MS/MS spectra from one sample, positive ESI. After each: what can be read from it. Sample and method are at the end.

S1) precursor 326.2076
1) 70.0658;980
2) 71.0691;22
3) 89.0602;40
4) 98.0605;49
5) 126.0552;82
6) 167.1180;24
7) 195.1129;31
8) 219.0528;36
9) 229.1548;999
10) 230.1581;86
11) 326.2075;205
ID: Tentatively Pro-Pro-Ile, CCC(C)C(NC(=O)C1CCCN1C(=O)C1CCCN1)C(=O)O or a related isomer (C16H27N3O4, [M+H]+). Class: Polypeptides. Retention time: 5.9 min.
Peak formulas, by exact mass: 70.0658 C4H8N+ | 98.0605 C5H8NO+ | 126.0552 C6H8NO2+ | 229.1548 C11H21N2O3+ loss of C5H7NO | 326.2075 C16H28N3O4+ precursor
Chance of each structure for C16H27N3O4 [M+H]+: Pro-Pro-Ile, CCC(C)C(NC(=O)C1CCCN1C(=O)C1CCCN1)C(=O)O (10%) | Pro-Pro-Leu, CC(C)CC(NC(=O)C1CCCN1C(=O)C1CCCN1)C(=O)O (8%) | something else (82%)

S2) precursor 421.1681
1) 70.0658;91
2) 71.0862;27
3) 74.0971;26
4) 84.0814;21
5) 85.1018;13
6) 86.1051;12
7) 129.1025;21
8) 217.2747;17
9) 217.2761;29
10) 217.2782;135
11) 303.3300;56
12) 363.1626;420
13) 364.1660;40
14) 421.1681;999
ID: Small ions: 84.0814 C5H10N+, 74.0971 C4H12N+, 71.0862 C5H11+, 70.0658 C4H8N+. Retention time: 7.8 min.

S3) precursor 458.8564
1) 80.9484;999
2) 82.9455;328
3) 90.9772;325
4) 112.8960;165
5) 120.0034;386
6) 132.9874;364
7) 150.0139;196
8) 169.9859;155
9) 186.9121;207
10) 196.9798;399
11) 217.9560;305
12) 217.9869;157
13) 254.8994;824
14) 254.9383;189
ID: Likely inorganic or metal-containing ion. Retention time: 1.4 min.

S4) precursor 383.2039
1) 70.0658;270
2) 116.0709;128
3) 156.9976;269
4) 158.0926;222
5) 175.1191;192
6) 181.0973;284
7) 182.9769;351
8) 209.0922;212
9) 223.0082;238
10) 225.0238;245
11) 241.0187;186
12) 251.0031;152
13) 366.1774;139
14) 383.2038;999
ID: Ion formula probably C16H27N6O5+. Retention time: 2.2 min.

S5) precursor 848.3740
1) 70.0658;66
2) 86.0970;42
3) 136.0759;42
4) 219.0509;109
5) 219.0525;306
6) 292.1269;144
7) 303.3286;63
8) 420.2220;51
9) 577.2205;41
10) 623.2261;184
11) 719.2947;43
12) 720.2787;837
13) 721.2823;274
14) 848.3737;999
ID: Small ions: 136.0759 C8H10NO+, 86.0970 C5H12N+, 70.0658 C4H8N+. Retention time: 12.9 min.

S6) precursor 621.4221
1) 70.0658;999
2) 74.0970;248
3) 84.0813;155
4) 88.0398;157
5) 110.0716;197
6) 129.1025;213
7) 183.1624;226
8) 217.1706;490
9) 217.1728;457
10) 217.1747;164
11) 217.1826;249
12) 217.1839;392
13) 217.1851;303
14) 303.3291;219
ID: Small ions: 129.1025 C6H13N2O+, 110.0716 C5H8N3+, 88.0398 C3H6NO2+, 84.0813 C5H10N+, 74.0970 C4H12N+, 70.0658 C4H8N+. Retention time: 8.1 min.

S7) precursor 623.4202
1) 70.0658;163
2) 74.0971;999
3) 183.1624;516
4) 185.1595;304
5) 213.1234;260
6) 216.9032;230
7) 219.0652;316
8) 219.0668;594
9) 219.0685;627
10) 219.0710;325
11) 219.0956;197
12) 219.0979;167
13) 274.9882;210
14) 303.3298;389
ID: Small ions: 74.0971 C4H12N+, 70.0658 C4H8N+. Retention time: 4.1 min.

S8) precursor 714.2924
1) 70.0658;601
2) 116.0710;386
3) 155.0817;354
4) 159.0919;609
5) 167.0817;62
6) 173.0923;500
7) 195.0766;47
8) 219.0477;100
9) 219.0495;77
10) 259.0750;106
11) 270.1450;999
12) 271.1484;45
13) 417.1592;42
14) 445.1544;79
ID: Small ions: 173.0923 C7H13N2O3+, 167.0817 C8H11N2O2+, 159.0919 C10H11N2+, 155.0817 C7H11N2O2+, 116.0710 C5H10NO2+, 70.0658 C4H8N+. Retention time: 12.0 min.

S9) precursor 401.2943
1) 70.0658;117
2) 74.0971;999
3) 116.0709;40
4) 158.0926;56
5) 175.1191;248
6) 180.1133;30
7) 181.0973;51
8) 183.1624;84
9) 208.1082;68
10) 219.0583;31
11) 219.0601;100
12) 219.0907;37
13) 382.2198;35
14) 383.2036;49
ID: Small ions: 158.0926 C6H12N3O2+, 74.0971 C4H12N+, 70.0658 C4H8N+. Retention time: 3.0 min.

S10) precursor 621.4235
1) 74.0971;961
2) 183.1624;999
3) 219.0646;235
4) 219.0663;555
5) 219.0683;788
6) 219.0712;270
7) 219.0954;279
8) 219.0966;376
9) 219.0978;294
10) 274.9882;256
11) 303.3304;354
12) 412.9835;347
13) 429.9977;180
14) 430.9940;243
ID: Small ions: 74.0971 C4H12N+. Retention time: 3.1 min.

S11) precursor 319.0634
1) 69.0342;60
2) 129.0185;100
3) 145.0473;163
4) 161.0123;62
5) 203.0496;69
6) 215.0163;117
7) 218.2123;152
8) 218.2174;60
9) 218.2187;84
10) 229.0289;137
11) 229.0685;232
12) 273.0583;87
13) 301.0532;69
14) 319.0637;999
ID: Ion formula probably C10H16NaO10+. Retention time: 1.7 min.

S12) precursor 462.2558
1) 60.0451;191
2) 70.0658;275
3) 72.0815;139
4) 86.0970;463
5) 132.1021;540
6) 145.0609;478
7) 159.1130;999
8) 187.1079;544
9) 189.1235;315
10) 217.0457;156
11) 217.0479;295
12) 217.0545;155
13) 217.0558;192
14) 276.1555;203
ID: Ranked ion formulas (unconfirmed): C19H36N5O8+ 0.16. Small ions: 159.1130 C7H15N2O2+, 145.0609 C5H9N2O3+, 132.1021 C6H14NO2+, 86.0970 C5H12N+, 72.0815 C4H10N+, 70.0658 C4H8N+, 60.0451 C2H6NO+. Retention time: 7.4 min.

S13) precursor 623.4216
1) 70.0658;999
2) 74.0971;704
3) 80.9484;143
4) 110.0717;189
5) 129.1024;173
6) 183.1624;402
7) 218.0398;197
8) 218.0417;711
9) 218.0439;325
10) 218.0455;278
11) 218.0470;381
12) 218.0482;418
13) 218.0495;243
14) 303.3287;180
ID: Small ions: 129.1024 C6H13N2O+, 110.0717 C5H8N3+, 74.0971 C4H12N+, 70.0658 C4H8N+. Retention time: 6.3 min.

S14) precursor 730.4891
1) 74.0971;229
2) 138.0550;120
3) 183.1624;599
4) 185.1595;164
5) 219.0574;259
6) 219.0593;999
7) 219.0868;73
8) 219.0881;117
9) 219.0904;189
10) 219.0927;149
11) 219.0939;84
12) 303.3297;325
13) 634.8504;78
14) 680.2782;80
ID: Small ions: 138.0550 C7H8NO2+, 74.0971 C4H12N+. Retention time: 4.6 min.

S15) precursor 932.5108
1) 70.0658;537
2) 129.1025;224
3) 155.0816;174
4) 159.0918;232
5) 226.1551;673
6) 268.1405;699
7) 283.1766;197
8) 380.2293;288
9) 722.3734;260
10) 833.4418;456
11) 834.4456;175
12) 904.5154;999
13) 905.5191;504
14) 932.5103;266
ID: Likely formula C45H65N13O9 ([M+H]+, ion C45H66N13O9+). Retention time: 12.2 min.
Peak formulas, by exact mass: 70.0658 C4H8N+ | 129.1025 C6H13N2O+ | 155.0816 C7H11N2O2+ | 159.0918 C10H11N2+ | 226.1551 C11H20N3O2+ | 833.4418 C40H57N12O8+ loss of C5H9NO | 904.5154 C44H66N13O8+ loss of CO | 932.5103 C45H66N13O9+ precursor

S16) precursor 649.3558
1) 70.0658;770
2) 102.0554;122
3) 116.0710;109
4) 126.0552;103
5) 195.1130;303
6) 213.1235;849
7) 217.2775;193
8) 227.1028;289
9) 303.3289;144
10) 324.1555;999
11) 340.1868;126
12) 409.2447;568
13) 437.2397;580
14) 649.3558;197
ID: Ion formula probably C31H49N6O9+. Retention time: 7.6 min.
Peak formulas, by exact mass: 70.0658 C4H8N+ | 102.0554 C4H8NO2+ | 116.0710 C5H10NO2+ | 126.0552 C6H8NO2+ | 195.1130 C10H15N2O2+ | 213.1235 C10H17N2O3+ | 227.1028 C10H15N2O4+ | 324.1555 C15H22N3O5+ | 340.1868 C16H26N3O5+ | 437.2397 C21H33N4O6+ | 649.3558 C31H49N6O9+ precursor

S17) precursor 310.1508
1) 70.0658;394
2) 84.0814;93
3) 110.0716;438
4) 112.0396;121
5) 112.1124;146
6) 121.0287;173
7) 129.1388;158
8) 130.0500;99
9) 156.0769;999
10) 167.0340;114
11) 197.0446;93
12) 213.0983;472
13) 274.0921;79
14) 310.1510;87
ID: Likely formula C13H19N5O4 ([M+H]+, ion C13H20N5O4+). Retention time: 1.5 min.
Peak formulas, by exact mass: 70.0658 C4H8N+ | 84.0814 C5H10N+ | 110.0716 C5H8N3+ | 112.0396 C5H6NO2+ | 112.1124 C7H14N+ | 121.0287 C7H5O2+ | 129.1388 C7H17N2+ | 130.0500 C5H8NO3+ | 156.0769 C6H10N3O2+ | 167.0340 C8H7O4+ | 213.0983 C8H13N4O3+ loss of C5H7NO | 310.1510 C13H20N5O4+ precursor
Chance of each structure for C13H19N5O4 [M+H]+: O=C(CNC(=O)C1CCCN1)NC(Cc1cnc[nH]1)C(=O)O (38%) | NCC(=O)N1CCCC1C(=O)NC(Cc1cnc[nH]1)C(=O)O (11%) | NC(Cc1cnc[nH]1)C(=O)NCC(=O)N1CCCC1C(=O)O (4%) | something else (47%)

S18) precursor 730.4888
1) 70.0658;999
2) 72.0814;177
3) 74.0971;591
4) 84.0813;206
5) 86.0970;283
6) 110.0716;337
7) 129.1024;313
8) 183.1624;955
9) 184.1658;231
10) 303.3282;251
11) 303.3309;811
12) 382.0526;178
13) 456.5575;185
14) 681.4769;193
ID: Small ions: 129.1024 C6H13N2O+, 110.0716 C5H8N3+, 86.0970 C5H12N+, 84.0813 C5H10N+, 74.0971 C4H12N+, 72.0814 C4H10N+, 70.0658 C4H8N+. Retention time: 6.7 min.

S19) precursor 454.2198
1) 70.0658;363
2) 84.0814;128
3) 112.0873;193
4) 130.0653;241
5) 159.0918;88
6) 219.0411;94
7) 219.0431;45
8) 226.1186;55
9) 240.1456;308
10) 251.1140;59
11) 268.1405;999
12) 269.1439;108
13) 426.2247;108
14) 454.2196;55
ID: Ion formula probably C21H32N3O8+. May be an in-source fragment. Retention time: 9.3 min.
Peak formulas, by exact mass: 70.0658 C4H8N+ | 84.0814 C5H10N+ | 112.0873 C5H10N3+ | 130.0653 C9H8N+ | 159.0918 C10H11N2+ | 219.0411 C10H7N2O4+ | 226.1186 C10H16N3O3+ | 240.1456 C9H22NO6+ | 251.1140 C10H19O7+ | 268.1405 C10H22NO7+ | 426.2247 C20H32N3O7+ loss of CO | 454.2196 C21H32N3O8+ precursor

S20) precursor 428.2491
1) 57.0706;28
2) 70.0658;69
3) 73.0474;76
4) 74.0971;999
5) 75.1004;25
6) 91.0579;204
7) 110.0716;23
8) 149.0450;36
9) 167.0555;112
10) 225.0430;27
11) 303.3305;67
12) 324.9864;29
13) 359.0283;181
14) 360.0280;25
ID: Ranked ion formulas (unconfirmed): C18H38NO10+ 0.44. Small ions: 74.0971 C4H12N+, 70.0658 C4H8N+. Retention time: 6.7 min.

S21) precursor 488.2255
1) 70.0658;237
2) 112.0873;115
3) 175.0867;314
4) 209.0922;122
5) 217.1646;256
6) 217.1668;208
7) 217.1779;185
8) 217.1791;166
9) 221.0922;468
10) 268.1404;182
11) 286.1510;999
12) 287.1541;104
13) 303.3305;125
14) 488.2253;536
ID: Likely formula C22H29N7O6 ([M+H]+, ion C22H30N7O6+). Retention time: 6.0 min.
Peak formulas, by exact mass: 70.0658 C4H8N+ | 112.0873 C5H10N3+ | 175.0867 C10H11N2O+ | 209.0922 C10H13N2O3+ | 217.1668 C9H21N4O2+ | 217.1779 C8H21N6O+ | 221.0922 C11H13N2O3+ | 268.1404 C11H18N5O3+ | 286.1510 C11H20N5O4+ | 488.2253 C22H30N7O6+ precursor
Chance of each structure for C22H29N7O6 [M+H]+: N=C(N)NCCCC(NC(=O)C1CCC(=O)N1)C(=O)NC(Cc1c[nH]c2ccc(O)cc12)C(=O)O (in silico) (21%) | something else (79%)

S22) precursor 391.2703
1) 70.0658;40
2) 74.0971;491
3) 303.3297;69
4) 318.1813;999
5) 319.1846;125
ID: Ranked ion formulas (unconfirmed): C21H35N4O3+ 0.73. Top candidate: [M+H]+ of C21H34N4O3. Under C21H35N4O3+: main product ions: 318.1813 C17H24N3O3+, 74.0971 C4H12N+, 70.0658 C4H8N+. Retention time: 8.3 min.

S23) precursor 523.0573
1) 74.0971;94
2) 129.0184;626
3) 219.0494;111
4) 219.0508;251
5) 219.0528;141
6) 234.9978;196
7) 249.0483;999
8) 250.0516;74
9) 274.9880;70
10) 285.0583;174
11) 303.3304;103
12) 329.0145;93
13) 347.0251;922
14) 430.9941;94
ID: Precursor loses C6H8O6 to 347.0251. Small ions: 129.0184 C5H5O4+, 74.0971 C4H12N+. Retention time: 1.6 min.

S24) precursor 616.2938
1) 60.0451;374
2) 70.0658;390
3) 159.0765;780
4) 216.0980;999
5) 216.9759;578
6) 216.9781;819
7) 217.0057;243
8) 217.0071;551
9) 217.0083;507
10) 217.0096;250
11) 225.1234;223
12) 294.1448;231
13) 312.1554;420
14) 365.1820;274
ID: Small ions: 159.0765 C6H11N2O3+, 70.0658 C4H8N+, 60.0451 C2H6NO+. Retention time: 6.5 min.

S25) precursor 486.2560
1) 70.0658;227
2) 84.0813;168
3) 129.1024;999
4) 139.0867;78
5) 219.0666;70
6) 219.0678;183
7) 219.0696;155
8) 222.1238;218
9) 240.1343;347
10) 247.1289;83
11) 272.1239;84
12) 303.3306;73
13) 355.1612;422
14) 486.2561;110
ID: Ion formula probably C21H36N5O8+. Retention time: 5.3 min.
Peak formulas, by exact mass: 70.0658 C4H8N+ | 84.0813 C5H10N+ | 129.1024 C6H13N2O+ | 139.0867 C7H11N2O+ | 219.0678 C13H7N4+ | 222.1238 C11H16N3O2+ | 240.1343 C11H18N3O3+ | 247.1289 C10H19N2O5+ | 272.1239 C11H18N3O5+ | 355.1612 C15H23N4O6+ | 486.2561 C21H36N5O8+ precursor

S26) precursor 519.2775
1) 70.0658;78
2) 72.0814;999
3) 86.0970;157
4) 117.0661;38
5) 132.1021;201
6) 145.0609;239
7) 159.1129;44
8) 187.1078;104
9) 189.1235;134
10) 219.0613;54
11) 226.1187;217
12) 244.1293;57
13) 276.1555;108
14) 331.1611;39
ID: Small ions: 145.0609 C5H9N2O3+, 132.1021 C6H14NO2+, 86.0970 C5H12N+, 72.0814 C4H10N+, 70.0658 C4H8N+. Retention time: 7.6 min.

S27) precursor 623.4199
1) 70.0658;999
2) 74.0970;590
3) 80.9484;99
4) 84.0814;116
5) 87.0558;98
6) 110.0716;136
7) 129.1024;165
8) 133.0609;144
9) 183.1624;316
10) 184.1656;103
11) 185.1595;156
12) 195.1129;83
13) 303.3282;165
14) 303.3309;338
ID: Small ions: 129.1024 C6H13N2O+, 110.0716 C5H8N3+, 87.0558 C3H7N2O+, 84.0814 C5H10N+, 74.0970 C4H12N+, 70.0658 C4H8N+. Retention time: 6.8 min.

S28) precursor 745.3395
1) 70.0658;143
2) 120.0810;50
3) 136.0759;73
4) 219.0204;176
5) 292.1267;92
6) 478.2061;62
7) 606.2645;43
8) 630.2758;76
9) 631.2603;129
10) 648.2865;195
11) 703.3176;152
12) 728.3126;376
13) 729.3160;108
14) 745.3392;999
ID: Ion formula probably C34H46N10NaO8+. Retention time: 11.3 min.
Peak formulas, by exact mass: 70.0658 C4H8N+ | 120.0810 C8H10N+ | 136.0759 C8H10NO+ | 630.2758 C29H37N9NaO6+ | 631.2603 C29H36N8NaO7+ | 648.2865 C29H39N9NaO7+ loss of C5H7NO | 703.3176 C33H44N8NaO8+ loss of CH2N2 | 728.3126 C34H43N9NaO8+ loss of NH3 | 745.3392 C34H46N10NaO8+ precursor

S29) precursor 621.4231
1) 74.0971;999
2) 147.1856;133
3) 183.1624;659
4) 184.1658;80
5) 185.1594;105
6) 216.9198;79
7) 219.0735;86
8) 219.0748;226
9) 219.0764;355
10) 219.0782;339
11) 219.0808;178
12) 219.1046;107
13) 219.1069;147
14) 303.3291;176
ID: Small ions: 74.0971 C4H12N+. Retention time: 4.7 min.

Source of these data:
Source: Vipera
Acquired on: Q Exactive HF
Preparation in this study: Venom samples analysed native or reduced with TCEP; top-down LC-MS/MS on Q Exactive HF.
Run details: treatment: native (not reduced); material: venom
Project: Top-down venomics of 12 turkish viper species
